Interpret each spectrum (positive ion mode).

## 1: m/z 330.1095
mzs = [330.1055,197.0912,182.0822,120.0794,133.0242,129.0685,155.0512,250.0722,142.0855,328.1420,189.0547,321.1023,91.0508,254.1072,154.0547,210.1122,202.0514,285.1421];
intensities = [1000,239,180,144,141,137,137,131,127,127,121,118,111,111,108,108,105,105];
Low-mass fragments fit 142.0855 C7H12NO2+, 129.0685 C10H9+, 120.0794 C8H10N+. No formula scored well. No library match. Retention 0.8 min.

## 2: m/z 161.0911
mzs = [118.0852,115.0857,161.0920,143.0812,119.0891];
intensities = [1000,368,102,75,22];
ion = ["C5H12NO2+ (HNCO lost)","C5H11N2O+ (CH2O2 lost)","precursor","C6H11N2O2+ (H2O lost)",""]
Likely N-carbamoyl-valine, CC(C)C(NC(N)=O)C(=O)O (C6H12N2O3, [M+H]+). Likely class: Carboxylic acids and derivatives. (p = 0.79). Retention 0.9 min.
Structure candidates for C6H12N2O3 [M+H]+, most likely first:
  N-carbamoyl-valine, CC(C)C(NC(N)=O)C(=O)O 0.79
  other 0.21

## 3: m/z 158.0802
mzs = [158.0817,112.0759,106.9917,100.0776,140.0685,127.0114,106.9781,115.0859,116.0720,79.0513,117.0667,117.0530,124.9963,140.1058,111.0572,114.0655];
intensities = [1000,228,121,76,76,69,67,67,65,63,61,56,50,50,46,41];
The ion is C7H12NO3+. This scan alone may not settle the call. Retention 0.7 min.

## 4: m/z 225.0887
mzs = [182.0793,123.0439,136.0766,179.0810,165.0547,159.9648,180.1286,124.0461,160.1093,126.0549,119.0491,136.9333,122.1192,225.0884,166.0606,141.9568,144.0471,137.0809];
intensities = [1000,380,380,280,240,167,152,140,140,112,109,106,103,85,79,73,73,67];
Low-mass fragments fit 126.0549 C6H8NO2+, 123.0439 C7H7O2+. No formula scored well. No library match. Retention 1.2 min.

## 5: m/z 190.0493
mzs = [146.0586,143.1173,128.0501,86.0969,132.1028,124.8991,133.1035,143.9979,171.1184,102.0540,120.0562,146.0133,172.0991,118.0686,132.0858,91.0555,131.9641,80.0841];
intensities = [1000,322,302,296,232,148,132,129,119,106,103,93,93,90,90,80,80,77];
Ion C10H8NO3+, likely [M+H]+ of C10H7NO3; structure open. Retention 1.0 min.

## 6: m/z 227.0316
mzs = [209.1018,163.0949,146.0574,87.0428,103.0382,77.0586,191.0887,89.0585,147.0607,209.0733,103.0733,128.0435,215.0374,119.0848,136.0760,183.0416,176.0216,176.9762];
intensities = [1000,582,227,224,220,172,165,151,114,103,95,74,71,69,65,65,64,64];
Low-mass fragments fit 103.0382 C4H7O3+, 89.0585 C4H9O2+, 87.0428 C4H7O2+, 77.0586 C3H9O2+. No formula scored well. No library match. Retention 1.0 min.

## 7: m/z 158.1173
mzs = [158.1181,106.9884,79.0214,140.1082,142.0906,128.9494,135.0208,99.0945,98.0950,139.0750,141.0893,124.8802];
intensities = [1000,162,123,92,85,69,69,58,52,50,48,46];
Tentative composition C8H16NO2+. Retention 1.3 min.

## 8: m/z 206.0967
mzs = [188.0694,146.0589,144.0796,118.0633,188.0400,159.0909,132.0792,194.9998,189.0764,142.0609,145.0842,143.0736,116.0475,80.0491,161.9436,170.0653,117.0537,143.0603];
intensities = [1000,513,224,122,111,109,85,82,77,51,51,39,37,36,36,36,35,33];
Low-mass fragments fit 144.0796 C10H10N+. No formula scored well. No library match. Retention 1.4 min.

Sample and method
Source: Homo sapiens
Acquired on: maXis impact HD
Run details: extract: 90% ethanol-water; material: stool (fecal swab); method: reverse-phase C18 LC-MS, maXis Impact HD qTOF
Data set: American Gut Phase 1 - Metabolomics
